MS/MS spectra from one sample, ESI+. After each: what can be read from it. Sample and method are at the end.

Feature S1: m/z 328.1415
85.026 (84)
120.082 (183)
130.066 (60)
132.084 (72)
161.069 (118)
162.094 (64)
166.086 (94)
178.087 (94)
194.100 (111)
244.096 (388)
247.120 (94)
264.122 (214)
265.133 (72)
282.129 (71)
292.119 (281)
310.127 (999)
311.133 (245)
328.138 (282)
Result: Ion formula probably C15H22NO7+. Observed at 35 s.
Chance of each structure for C15H21NO7 [M+H]+: O=CC(NC(Cc1ccccc1)C(=O)O)C(O)C(O)C(O)CO, p=14%; other, p=86%
Fragment ions: 130.066: C9H8N+ (C6H14O7 lost); 166.086: C9H12NO2+ (C6H10O5 lost); 178.087: C10H12NO2+ (C5H10O5 lost); 244.096: C14H14NO3+ (CH8O4 lost); 264.122: C14H18NO4+ (CH2O2 + H2O lost); 292.119: C15H18NO5+ (2 H2O lost); 310.127: C15H20NO6+ (H2O lost); 328.138: C15H22NO7+ precursor

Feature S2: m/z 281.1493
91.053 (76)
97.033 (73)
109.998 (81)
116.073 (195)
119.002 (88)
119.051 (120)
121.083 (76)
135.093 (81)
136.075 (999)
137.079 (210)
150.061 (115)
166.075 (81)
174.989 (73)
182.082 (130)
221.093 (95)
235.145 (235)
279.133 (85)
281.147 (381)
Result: Tentatively Tyrosyl-Valine, CC(C)C(NC(=O)C(N)Cc1ccc(O)cc1)C(=O)O or a related isomer (C14H20N2O4, [M+H]+). Observed at 39 s.
Chance of each structure for C14H20N2O4 [M+H]+: Tyrosyl-Valine, CC(C)C(NC(=O)C(N)Cc1ccc(O)cc1)C(=O)O, p=32%; other, p=68%
Fragment ions: 91.053: C7H7+ (C7H14N2O4 lost); 136.075: C8H10NO+ (C6H11NO3 lost); 182.082: C9H12NO3+ (C5H9NO lost); 221.093: C11H13N2O3+ (C3H8O lost); 235.145: C13H19N2O2+ (CH2O2 lost); 281.147: C14H21N2O4+ precursor

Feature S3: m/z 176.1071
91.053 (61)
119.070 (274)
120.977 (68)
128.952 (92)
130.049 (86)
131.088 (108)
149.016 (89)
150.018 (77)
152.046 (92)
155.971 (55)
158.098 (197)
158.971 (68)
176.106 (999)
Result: Ion formula probably C11H14NO+. Observed at 41 s.

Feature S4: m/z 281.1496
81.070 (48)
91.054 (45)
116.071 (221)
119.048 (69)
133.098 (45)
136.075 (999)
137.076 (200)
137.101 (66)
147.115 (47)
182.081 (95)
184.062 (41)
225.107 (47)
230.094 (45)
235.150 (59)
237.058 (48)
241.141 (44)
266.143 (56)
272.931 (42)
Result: Tentatively Tyrosyl-Valine, CC(C)C(NC(=O)C(N)Cc1ccc(O)cc1)C(=O)O or a related isomer (C14H20N2O4, [M+H]+). Observed at 41 s.
Chance of each structure for C14H20N2O4 [M+H]+: Tyrosyl-Valine, CC(C)C(NC(=O)C(N)Cc1ccc(O)cc1)C(=O)O, p=10%; other, p=90%
Fragment ions: 81.070: C6H9+; 91.054: C7H7+ (C7H14N2O4 lost); 116.071: C5H10NO2+ (C9H11NO2 lost); 119.048: C8H7O+ (C6H14N2O3 lost); 133.098: C5H13N2O2+ (C9H8O2 lost); 136.075: C8H10NO+ (C6H11NO3 lost); 182.081: C9H12NO3+ (C5H9NO lost)

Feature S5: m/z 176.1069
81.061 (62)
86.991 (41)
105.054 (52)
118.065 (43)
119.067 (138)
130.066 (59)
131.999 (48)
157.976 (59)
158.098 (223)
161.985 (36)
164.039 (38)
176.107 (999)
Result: C11H14NO+; most likely C11H13NO as [M+H]+. No structure assigned. Observed at 43 s.

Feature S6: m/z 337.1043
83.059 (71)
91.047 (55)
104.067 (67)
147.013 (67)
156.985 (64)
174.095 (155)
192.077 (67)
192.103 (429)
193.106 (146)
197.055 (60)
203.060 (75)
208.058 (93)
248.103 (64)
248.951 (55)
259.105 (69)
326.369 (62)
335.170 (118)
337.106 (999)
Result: Ion formula probably C18H18NaO5+. Another ion of the same compound would help confirm this. Observed at 43 s.

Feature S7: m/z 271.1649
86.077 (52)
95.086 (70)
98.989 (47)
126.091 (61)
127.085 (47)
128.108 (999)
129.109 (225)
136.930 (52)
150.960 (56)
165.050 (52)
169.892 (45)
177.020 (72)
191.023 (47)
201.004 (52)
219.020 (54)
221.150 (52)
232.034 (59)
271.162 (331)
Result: C13H23N2O4+; most likely C13H22N2O4 as [M+H]+. No structure assigned. A better scan would help confirm this. Observed at 45 s.
Fragment ions: 95.086: C7H11+ (C6H12N2O4 lost); 126.091: C7H12NO+ (C6H11NO3 lost); 128.108: C7H14NO+ (C6H9NO3 lost); 221.150: C9H21N2O4+ (C4H2 lost); 271.162: C13H23N2O4+ precursor

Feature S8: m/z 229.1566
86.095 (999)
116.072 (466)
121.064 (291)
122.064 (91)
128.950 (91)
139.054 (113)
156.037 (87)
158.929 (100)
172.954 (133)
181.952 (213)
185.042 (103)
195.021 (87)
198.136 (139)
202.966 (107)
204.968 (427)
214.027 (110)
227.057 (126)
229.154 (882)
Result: C11H21N2O3+; most likely C11H20N2O3 as [M+H]+. No structure assigned. Class: Carboxylic acids and derivatives. A better scan would help confirm this. Observed at 46 s.
Chance of each structure for C11H20N2O3 [M+H]+: H-Ile-Pro-OH, CCC(C)C(N)C(=O)N1CCCC1C(=O)O, p=11%; Leucylproline, CC(C)CC(N)C(=O)N1CCCC1C(=O)O, p=8%; other, p=81%
Fragment ions: 86.095: C5H12N+ (C6H9NO3 lost); 116.072: C5H10NO2+ (C6H11NO lost); 121.064: C8H9O+ (C3H12N2O2 lost); 229.154: C11H21N2O3+ precursor

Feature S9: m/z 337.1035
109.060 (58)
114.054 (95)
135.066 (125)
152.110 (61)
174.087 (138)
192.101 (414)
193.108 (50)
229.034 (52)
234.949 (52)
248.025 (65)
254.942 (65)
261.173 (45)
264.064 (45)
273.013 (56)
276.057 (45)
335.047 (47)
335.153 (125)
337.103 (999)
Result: Ion formula probably C18H18NaO5+. Another ion of the same compound would help confirm this. Observed at 46 s.

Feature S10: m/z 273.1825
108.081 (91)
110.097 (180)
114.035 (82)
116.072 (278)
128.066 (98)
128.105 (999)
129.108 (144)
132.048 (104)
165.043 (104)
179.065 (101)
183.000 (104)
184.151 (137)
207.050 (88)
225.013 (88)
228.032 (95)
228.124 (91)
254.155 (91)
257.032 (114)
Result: Ion formula probably C13H25N2O4+. A better scan would help confirm this. Much of the strong signal is not assigned to this ion. Observed at 47 s.

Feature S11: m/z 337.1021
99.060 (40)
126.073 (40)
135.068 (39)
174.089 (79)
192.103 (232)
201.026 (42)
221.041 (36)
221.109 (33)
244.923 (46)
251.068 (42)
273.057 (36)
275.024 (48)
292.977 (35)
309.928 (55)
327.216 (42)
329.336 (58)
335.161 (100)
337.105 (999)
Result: Ion formula probably C18H18NaO5+. Another ion of the same compound would help confirm this. Observed at 48 s.

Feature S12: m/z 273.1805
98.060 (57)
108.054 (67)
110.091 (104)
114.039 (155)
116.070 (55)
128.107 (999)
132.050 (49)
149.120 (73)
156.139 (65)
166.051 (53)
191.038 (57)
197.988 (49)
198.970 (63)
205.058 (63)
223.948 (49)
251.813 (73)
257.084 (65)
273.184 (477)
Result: C13H25N2O4+; most likely C13H24N2O4 as [M+H]+. No structure assigned. Class: Carboxylic acids and derivatives. Observed at 49 s.
Fragment ions: 98.060: C5H8NO+ (C8H17NO3 lost); 116.070: C5H10NO2+ (C8H15NO2 lost); 128.107: C7H14NO+ (C6H11NO3 lost); 156.139: C9H18NO+ (C4H7NO3 lost); 273.184: C13H25N2O4+ precursor

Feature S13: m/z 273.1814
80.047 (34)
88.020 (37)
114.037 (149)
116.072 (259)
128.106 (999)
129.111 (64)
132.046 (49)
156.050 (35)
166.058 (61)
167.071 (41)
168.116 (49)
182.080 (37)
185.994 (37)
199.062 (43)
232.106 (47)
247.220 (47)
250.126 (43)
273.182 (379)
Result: C13H25N2O4+; most likely C13H24N2O4 as [M+H]+. No structure assigned. Observed at 50 s.
Fragment ions: 116.072: C5H10NO2+ (C8H15NO2 lost); 128.106: C7H14NO+ (C6H11NO3 lost); 132.046: C8H6NO+ (C5H19NO3 lost); 273.182: C13H25N2O4+ precursor

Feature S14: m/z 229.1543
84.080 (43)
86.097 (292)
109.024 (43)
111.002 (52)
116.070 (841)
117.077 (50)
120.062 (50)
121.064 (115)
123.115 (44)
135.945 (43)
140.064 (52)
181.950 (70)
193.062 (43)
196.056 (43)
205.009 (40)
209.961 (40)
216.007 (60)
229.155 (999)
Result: C11H21N2O3+; most likely C11H20N2O3 as [M+H]+. No structure assigned. A better scan would help confirm this. Observed at 51 s.
Chance of each structure for C11H20N2O3 [M+H]+: H-Ile-Pro-OH, CCC(C)C(N)C(=O)N1CCCC1C(=O)O, p=9%; Leucylproline, CC(C)CC(N)C(=O)N1CCCC1C(=O)O, p=7%; other, p=84%
Fragment ions: 84.080: C5H10N+ (C6H11NO3 lost); 86.097: C5H12N+ (C6H9NO3 lost); 116.070: C5H10NO2+ (C6H11NO lost); 121.064: C8H9O+ (C3H12N2O2 lost); 229.155: C11H21N2O3+ precursor

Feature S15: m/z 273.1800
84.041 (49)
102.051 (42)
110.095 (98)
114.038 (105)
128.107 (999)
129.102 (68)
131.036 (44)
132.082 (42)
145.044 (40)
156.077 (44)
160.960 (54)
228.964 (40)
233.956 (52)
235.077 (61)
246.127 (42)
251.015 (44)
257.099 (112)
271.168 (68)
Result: C13H25N2O4+; most likely C13H24N2O4 as [M+H]+. No structure assigned. A better scan would help confirm this. Observed at 51 s.
Fragment ions: 128.107: C7H14NO+ (C6H11NO3 lost); 129.102: C6H13N2O+ (C7H12O3 lost); 132.082: C9H10N+ (C4H15NO4 lost)

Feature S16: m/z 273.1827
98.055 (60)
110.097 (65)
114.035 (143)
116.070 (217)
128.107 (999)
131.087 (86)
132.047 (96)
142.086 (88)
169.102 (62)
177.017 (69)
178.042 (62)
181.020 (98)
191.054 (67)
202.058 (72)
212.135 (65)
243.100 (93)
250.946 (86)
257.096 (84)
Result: C13H25N2O4+; most likely C13H24N2O4 as [M+H]+. No structure assigned. A better scan would help confirm this. Observed at 52 s.
Fragment ions: 110.097: C7H12N+ (C6H13NO4 lost); 116.070: C5H10NO2+ (C8H15NO2 lost); 128.107: C7H14NO+ (C6H11NO3 lost); 142.086: C7H12NO2+ (C6H13NO2 lost)

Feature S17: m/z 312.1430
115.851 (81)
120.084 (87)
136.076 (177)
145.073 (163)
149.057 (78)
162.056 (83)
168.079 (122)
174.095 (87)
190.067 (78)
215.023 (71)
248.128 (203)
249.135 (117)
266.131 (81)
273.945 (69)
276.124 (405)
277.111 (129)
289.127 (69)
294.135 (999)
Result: Ion formula probably C15H22NO6+. Observed at 53 s.
Fragment ions: 136.076: C8H10NO+ (C7H12O5 lost); 168.079: C12H10N+ (C3H12O6 lost); 248.128: C14H18NO3+ (CH2O2 + H2O lost); 276.124: C15H18NO4+ (2 H2O lost); 294.135: C15H20NO5+ (H2O lost)

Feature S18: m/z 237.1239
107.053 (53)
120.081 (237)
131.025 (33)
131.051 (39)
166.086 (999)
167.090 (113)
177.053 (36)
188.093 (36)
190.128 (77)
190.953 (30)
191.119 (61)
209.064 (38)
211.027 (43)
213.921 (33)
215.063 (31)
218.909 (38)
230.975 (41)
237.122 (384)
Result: Tentatively Ala-phe, CC(N)C(=O)NC(Cc1ccccc1)C(=O)O or a related isomer (C12H16N2O3, [M+H]+). A better scan would help confirm this. Observed at 59 s.
Chance of each structure for C12H16N2O3 [M+H]+: Ala-phe, CC(N)C(=O)NC(Cc1ccccc1)C(=O)O, p=26%; beta-Ala-Phe, NCCC(=O)NC(Cc1ccccc1)C(=O)O, p=11%; other, p=63%
Fragment ions: 120.081: C8H10N+ (C4H7NO3 lost); 166.086: C9H12NO2+ (C3H5NO lost); 191.119: C11H15N2O+ (CH2O2 lost); 237.122: C12H17N2O3+ precursor

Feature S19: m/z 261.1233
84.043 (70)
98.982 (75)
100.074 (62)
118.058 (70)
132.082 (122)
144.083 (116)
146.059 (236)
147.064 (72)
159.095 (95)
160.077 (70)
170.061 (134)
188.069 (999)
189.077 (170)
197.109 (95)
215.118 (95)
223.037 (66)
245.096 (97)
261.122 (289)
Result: Ion formula C14H17N2O3+; adduct and structure open. A better scan would help confirm this. Observed at 75 s.

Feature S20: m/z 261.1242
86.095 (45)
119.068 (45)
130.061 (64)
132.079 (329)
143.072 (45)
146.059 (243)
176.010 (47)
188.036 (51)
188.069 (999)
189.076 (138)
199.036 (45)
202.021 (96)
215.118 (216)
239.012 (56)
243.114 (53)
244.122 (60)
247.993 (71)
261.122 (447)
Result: Ion formula probably C14H17N2O3+. A better scan would help confirm this. Observed at 77 s.

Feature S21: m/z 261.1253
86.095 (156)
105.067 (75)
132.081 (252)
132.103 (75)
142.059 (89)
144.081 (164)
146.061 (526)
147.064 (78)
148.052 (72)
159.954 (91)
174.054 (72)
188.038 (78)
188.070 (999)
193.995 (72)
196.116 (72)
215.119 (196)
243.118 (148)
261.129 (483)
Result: C14H17N2O3+; most likely C14H16N2O3 as [M+H]+. No structure assigned. Observed at 78 s.
Chance of each structure for C14H16N2O3 [M+H]+: 3-(1H-indol-3-yl)-2-(2-oxopropylamino)propanoic acid, CC(=O)CNC(Cc1c[nH]c2ccccc12)C(=O)O, p=31%; other, p=69%
Fragment ions: 86.095: C5H12N+ (C9H5NO3 lost); 105.067: C3H9N2O2+ (C11H8O lost); 132.081: C9H10N+ (C5H7NO3 lost); 144.081: C10H10N+ (C4H7NO3 lost); 146.061: C9H8NO+ (C5H9NO2 lost); 174.054: C10H8NO2+ (C4H9NO lost); 188.070: C11H10NO2+ (C3H7NO lost); 215.119: C13H15N2O+ (CH2O2 lost)

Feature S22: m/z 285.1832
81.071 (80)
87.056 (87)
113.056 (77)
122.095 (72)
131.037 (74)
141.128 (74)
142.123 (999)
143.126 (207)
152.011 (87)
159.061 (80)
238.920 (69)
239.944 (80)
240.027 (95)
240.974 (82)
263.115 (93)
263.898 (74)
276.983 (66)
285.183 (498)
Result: Ion formula probably C14H25N2O4+. A better scan would help confirm this. Observed at 87 s.
Fragment ions: 81.071: C6H9+; 87.056: C3H7N2O+ (C11H18O3 lost); 122.095: C8H12N+ (C6H13NO4 lost); 141.128: C9H17O+ (C5H8N2O3 lost); 142.123: C8H16NO+ (C6H9NO3 lost); 285.183: C14H25N2O4+ precursor

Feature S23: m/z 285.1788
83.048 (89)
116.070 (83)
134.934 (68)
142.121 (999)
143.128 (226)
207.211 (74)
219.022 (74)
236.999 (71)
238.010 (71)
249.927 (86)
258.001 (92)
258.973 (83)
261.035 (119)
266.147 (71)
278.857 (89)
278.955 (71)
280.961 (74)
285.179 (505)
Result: Ion formula probably C14H25N2O4+. A better scan would help confirm this. Observed at 88 s.

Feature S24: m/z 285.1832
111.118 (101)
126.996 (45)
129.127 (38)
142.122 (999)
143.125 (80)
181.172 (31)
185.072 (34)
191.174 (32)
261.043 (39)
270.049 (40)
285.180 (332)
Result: Ion formula probably C14H25N2O4+. A better scan would help confirm this. Observed at 90 s.
Fragment ions: 142.122: C8H16NO+ (C6H9NO3 lost); 285.180: C14H25N2O4+ precursor

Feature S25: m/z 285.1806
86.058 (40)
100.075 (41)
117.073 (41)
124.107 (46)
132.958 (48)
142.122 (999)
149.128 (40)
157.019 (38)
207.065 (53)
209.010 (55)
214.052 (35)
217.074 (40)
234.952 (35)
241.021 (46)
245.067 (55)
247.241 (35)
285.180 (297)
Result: C14H25N2O4+; most likely C14H24N2O4 as [M+H]+. No structure assigned. A better scan would help confirm this. Observed at 93 s.
Fragment ions: 100.075: C5H10NO+ (C9H15NO3 lost); 142.122: C8H16NO+ (C6H9NO3 lost); 285.180: C14H25N2O4+ precursor

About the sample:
Organism or sample type: Homo sapiens
Instrument: impact
Preparation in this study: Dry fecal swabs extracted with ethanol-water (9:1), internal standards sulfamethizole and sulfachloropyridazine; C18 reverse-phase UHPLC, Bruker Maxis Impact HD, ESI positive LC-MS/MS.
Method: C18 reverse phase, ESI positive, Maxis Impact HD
Clinical group: healthy
Material: feces
Extract: ethanol-water (9:1)
Time: day 2
Data set: Malawi Legume Study
